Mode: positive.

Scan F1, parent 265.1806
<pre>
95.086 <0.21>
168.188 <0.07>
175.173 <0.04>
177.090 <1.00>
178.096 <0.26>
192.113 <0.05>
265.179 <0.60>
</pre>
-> Ion formula probably C16H25O3+. Confidence 0.78. Elutes at 469 s.
Assigned peaks: 95.086 C7H11+; 177.090 C11H13O2+ (C5H12O lost); 265.179 C16H25O3+ (precursor)

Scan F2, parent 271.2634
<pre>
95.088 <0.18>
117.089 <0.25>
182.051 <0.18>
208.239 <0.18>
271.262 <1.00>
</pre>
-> Ion formula probably C17H35O2+. This scan alone may not settle the call. Elutes at 470 s.

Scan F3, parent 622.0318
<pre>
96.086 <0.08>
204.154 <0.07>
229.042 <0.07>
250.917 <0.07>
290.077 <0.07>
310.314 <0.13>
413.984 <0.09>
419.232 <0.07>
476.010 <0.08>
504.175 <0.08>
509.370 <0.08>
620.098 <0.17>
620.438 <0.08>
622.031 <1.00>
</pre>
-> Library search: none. Formula: undetermined. Elutes at 474 s.

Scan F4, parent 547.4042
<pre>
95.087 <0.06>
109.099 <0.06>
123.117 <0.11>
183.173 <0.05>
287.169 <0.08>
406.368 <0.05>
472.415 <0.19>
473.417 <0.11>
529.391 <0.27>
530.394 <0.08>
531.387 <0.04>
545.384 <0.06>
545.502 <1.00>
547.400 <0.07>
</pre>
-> Ion C30H59O6S+, likely [M+H]+ of C30H58O6S; structure open. Elutes at 469 s.

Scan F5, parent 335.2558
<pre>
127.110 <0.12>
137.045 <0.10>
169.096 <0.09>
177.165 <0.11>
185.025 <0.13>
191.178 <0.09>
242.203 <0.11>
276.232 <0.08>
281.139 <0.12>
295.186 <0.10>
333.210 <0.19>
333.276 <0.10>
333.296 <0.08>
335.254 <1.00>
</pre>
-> Ion formula probably C19H36NaO3+. This ion alone may not settle the call. Elutes at 456 s.

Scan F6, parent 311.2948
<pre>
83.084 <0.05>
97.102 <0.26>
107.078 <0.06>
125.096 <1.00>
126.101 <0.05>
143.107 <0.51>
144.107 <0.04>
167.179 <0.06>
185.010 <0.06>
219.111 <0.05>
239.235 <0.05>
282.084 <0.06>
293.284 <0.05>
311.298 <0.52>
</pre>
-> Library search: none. Formula candidates: C20H39O2+ 0.92. The first would be C20H38O2 as [M+H]+. Under C20H39O2+: peaks explained: 293.284 C20H37O+, 167.179 C12H23+, 143.107 C8H15O2+, 125.096 C8H13O+, 97.102 C7H13+. Elutes at 457 s.

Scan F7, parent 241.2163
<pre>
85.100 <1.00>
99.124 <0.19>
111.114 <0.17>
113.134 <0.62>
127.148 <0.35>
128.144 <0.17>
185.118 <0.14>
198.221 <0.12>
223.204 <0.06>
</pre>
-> Composition C15H29O2+; not identified further. This scan alone may not settle the call. Elutes at 469 s.

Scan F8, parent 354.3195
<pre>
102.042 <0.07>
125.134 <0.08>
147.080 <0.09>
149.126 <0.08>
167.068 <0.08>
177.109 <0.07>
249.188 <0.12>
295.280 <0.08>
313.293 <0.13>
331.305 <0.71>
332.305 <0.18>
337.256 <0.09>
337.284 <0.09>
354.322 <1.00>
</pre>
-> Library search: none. Formula: undetermined. Elutes at 475 s.

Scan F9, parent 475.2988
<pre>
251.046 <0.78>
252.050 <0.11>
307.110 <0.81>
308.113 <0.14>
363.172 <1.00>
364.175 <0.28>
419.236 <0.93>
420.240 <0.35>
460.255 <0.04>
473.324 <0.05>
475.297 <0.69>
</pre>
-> Ion C28H44O4P+, likely [M+H]+ of C28H43O4P; structure open. Class: Organic phosphoric acids and derivatives. Confidence 0.88. Elutes at 454 s.
Assigned peaks: 251.046 C12H12O4P+; 307.110 C16H20O4P+; 363.172 C20H28O4P+; 419.236 C24H36O4P+ (C4H8 lost); 475.297 C28H44O4P+ (precursor)
Structure candidates for C28H43O4P [M+H]+, most likely first: bis(2,4-ditert-butylphenyl) hydrogen phosphate, CC(C)(C)c1ccc(OP(=O)(O)Oc2ccc(C(C)(C)C)cc2C(C)(C)C)c(C(C)(C)C)c1, p=30%; bis(2,6-ditert-butylphenyl) hydrogen phosphate, CC(C)(C)c1cccc(C(C)(C)C)c1OP(=O)(O)Oc1c(C(C)(C)C)cccc1C(C)(C)C, p=7%; CC(C)(C)CC(C)(C)c1ccc(OP(=O)(O)Oc2ccc(C(C)(C)CC(C)(C)C)cc2)cc1, p=4%; bis(3,5-ditert-butylphenyl) hydrogen phosphate, CC(C)(C)c1cc(OP(=O)(O)Oc2cc(C(C)(C)C)cc(C(C)(C)C)c2)cc(C(C)(C)C)c1, p=3%; none of these, p=56%

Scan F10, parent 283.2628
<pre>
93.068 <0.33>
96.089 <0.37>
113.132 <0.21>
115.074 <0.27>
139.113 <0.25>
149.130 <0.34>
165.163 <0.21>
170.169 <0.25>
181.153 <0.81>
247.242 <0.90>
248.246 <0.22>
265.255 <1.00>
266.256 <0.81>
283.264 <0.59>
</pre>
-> Composition C18H35O2+; not identified further. Some main peaks are unassigned, so the spectrum may be mixed. Elutes at 461 s.

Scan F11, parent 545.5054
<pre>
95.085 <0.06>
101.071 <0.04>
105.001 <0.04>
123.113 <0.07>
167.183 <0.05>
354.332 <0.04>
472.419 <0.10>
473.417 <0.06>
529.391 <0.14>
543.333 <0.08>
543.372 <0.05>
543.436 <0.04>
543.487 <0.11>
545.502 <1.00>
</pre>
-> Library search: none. Formula: undetermined. By mass alone: 101.071 C4H9N2O+, 95.085 C7H11+. Elutes at 464 s.

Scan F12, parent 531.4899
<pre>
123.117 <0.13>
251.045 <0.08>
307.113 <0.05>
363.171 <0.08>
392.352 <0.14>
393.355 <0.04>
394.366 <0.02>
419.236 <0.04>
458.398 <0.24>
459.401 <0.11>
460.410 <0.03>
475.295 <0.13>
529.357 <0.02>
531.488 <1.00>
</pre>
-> Ion C34H63N2O2+, likely [M+H]+ of C34H62N2O2; structure open. Elutes at 456 s.

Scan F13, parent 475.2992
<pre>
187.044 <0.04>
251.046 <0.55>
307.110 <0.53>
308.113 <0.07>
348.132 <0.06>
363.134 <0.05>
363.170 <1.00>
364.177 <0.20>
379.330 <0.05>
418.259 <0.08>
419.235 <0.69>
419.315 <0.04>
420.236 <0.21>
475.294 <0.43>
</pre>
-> Ion C28H44O4P+, likely [M+H]+ of C28H43O4P; structure open. Confidence 0.86. Elutes at 459 s.
Assigned peaks: 251.046 C12H12O4P+; 307.110 C16H20O4P+; 363.170 C20H28O4P+; 419.235 C24H36O4P+ (C4H8 lost)
Structure candidates for C28H43O4P [M+H]+, most likely first: bis(2,4-ditert-butylphenyl) hydrogen phosphate, CC(C)(C)c1ccc(OP(=O)(O)Oc2ccc(C(C)(C)C)cc2C(C)(C)C)c(C(C)(C)C)c1, p=30%; bis(2,6-ditert-butylphenyl) hydrogen phosphate, CC(C)(C)c1cccc(C(C)(C)C)c1OP(=O)(O)Oc1c(C(C)(C)C)cccc1C(C)(C)C, p=7%; CC(C)(C)CC(C)(C)c1ccc(OP(=O)(O)Oc2ccc(C(C)(C)CC(C)(C)C)cc2)cc1, p=4%; bis(3,5-ditert-butylphenyl) hydrogen phosphate, CC(C)(C)c1cc(OP(=O)(O)Oc2cc(C(C)(C)C)cc(C(C)(C)C)c2)cc(C(C)(C)C)c1, p=3%; none of these, p=56%

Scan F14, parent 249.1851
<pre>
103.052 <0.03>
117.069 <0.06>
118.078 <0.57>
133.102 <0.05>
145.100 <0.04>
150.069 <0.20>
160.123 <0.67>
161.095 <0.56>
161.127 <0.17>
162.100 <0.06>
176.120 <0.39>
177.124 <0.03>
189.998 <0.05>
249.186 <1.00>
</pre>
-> Ion C16H25O2+, likely [M+H]+ of C16H24O2; structure open. This scan alone may not settle the call. Confidence 0.72. Elutes at 468 s.
Assigned peaks: 117.069 C9H9+; 118.078 C9H10+•; 133.102 C10H13+; 145.100 C11H13+; 161.095 C11H13O+ (C5H12O lost); 176.120 C12H16O+•; 249.186 C16H25O2+ (precursor)

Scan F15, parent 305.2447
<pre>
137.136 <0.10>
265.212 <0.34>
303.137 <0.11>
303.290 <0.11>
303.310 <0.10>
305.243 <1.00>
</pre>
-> Composition C18H34NaO2+; not identified further. This ion alone may not settle the call. Elutes at 472 s.

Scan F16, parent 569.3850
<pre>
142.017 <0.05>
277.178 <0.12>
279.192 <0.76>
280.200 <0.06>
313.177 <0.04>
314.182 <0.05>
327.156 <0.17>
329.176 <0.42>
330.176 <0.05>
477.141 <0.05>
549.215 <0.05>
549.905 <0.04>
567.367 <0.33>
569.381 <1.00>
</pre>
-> Ion formula probably C35H53O6+. This scan alone may not settle the call. Elutes at 468 s.

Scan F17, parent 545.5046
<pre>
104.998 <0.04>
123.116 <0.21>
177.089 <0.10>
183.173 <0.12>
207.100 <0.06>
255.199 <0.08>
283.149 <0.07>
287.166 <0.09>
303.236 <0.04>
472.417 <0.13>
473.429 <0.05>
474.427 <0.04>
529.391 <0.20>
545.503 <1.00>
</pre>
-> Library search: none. Formula: undetermined. By mass alone: 123.116 C9H15+. Elutes at 473 s.

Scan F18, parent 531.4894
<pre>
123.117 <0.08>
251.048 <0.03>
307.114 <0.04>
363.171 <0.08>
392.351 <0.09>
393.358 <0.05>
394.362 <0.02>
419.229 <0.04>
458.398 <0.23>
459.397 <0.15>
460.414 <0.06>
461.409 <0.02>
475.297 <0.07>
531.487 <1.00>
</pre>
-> Ion C34H63N2O2+, likely [M+H]+ of C34H62N2O2; structure open. Confidence 0.74. Elutes at 458 s.
Assigned peaks: 123.117 C9H15+; 392.351 C25H46NO2+; 458.398 C30H52NO2+ (C4H11N lost); 459.397 C29H51N2O2+ (C5H12 lost); 460.414 C30H54NO2+ (C4H9N lost); 461.409 C29H53N2O2+ (C5H10 lost); 531.487 C34H63N2O2+ (precursor)

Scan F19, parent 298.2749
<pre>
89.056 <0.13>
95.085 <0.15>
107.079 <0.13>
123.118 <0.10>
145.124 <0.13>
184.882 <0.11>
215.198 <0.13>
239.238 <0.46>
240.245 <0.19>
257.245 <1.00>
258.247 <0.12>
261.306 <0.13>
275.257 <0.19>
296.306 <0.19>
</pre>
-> Composition C18H36NO2+; not identified further. This scan alone may not settle the call. Elutes at 456 s.

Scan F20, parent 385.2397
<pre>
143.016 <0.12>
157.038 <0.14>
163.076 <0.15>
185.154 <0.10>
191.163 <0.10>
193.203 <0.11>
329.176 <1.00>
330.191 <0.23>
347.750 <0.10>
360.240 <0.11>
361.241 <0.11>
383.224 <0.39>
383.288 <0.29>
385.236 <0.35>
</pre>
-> Ion formula probably C24H33O4+. This scan alone may not settle the call. Elutes at 455 s.

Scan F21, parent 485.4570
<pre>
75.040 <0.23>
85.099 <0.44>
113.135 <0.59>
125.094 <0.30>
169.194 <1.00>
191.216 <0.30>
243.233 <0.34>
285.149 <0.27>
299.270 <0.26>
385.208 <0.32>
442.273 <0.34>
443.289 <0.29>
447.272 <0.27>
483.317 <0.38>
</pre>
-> Ion formula probably C30H61O4+. Some main peaks are unassigned, so the spectrum may be mixed. Elutes at 473 s.

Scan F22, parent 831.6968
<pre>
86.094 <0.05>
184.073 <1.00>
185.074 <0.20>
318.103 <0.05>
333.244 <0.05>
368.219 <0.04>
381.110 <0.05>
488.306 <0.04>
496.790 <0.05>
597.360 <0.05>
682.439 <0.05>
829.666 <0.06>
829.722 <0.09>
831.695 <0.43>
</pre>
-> Ion formula probably C47H96N2O7P+. Confidence 0.74. Elutes at 451 s.
Assigned peaks: 184.073 C5H15NO4P+; 368.219 C16H35NO6P+; 831.695 C47H96N2O7P+ (precursor)

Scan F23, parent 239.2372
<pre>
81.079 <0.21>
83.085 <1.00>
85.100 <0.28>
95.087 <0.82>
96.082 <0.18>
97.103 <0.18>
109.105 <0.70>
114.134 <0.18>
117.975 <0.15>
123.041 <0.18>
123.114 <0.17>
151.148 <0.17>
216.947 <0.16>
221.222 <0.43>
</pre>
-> Ion C16H31O+, likely [M+H]+ of C16H30O; structure open. Some main peaks are unassigned, so the spectrum may be mixed. Elutes at 456 s.

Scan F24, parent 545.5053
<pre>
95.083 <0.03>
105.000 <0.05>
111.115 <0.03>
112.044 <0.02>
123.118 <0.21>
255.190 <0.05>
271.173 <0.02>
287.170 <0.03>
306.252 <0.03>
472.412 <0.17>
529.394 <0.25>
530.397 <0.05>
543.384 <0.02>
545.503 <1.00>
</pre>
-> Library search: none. Formula: undetermined. By mass alone: 123.118 C9H15+. Elutes at 471 s.

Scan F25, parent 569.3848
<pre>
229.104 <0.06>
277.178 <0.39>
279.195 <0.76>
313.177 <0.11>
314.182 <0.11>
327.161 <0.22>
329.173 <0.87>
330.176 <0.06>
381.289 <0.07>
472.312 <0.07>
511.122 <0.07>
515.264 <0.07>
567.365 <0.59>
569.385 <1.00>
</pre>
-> Ion formula probably C35H53O6+. This scan alone may not settle the call. Confidence 0.71. Elutes at 471 s.
Assigned peaks: 279.195 C17H27O3+; 327.161 C20H23O4+; 329.173 C20H25O4+; 569.385 C35H53O6+ (precursor)
Structure candidates for C35H52O6 [M+H]+, most likely first: CC(C)=CCCC1(C)C(CC=C(C)C)CC2(CC=C(C)C)C(=O)C3=C(OC(C(C)(C)O)C3O)C1(C(=O)C(C)C)C2=O, p=18%; CC(C)=CCCC1(C)C(CC=C(C)C)CC2(CC=C(C)C)C(=O)C1(C(=O)C(C)C)C(=O)C1=C2OC(C(C)(C)O)C1O, p=3%; none of these, p=79%

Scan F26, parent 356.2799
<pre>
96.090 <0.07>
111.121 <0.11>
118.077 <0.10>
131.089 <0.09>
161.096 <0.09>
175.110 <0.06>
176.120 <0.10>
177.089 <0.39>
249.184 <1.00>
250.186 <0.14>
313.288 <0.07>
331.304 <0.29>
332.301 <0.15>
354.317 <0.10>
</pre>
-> Ion formula probably C20H38NO4+. This scan alone may not settle the call. Some main peaks are unassigned, so the spectrum may be mixed. Elutes at 469 s.

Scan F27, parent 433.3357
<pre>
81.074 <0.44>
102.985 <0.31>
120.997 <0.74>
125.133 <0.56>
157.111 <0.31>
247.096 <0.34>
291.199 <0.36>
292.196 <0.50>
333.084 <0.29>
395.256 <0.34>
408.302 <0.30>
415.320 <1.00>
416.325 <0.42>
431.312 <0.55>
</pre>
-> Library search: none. Formula: undetermined. By mass alone: 125.133 C9H17+. Elutes at 457 s.

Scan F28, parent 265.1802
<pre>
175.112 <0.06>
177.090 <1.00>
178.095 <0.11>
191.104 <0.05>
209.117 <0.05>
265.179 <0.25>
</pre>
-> Ion C16H25O3+, likely [M+H]+ of C16H24O3; structure open. Confidence 0.72. Elutes at 466 s.
Assigned peaks: 175.112 C12H15O+ (C4H10O2 lost); 177.090 C11H13O2+ (C5H12O lost); 209.117 C12H17O3+ (C4H8 lost); 265.179 C16H25O3+ (precursor)

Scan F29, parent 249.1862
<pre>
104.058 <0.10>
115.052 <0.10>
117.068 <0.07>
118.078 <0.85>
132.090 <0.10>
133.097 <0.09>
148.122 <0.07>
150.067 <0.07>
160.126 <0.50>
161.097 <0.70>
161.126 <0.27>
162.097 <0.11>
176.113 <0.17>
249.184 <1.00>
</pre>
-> Ion C16H25O2+, likely [M+H]+ of C16H24O2; structure open. This scan alone may not settle the call. Confidence 0.72. Elutes at 469 s.
Assigned peaks: 118.078 C9H10+•; 160.126 C12H16+•; 161.097 C11H13O+ (C5H12O lost); 249.184 C16H25O2+ (precursor)

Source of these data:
Organism or sample type: Homo sapiens
Mass spectrometer: maXis
Method: C18 reverse phase, ESI positive, maXis
Material: saliva
Clinical group: severe dental caries
Extract: methanol-water (4:1)
Dentition stage: Primary
Data set: Children Saliva
MassIVE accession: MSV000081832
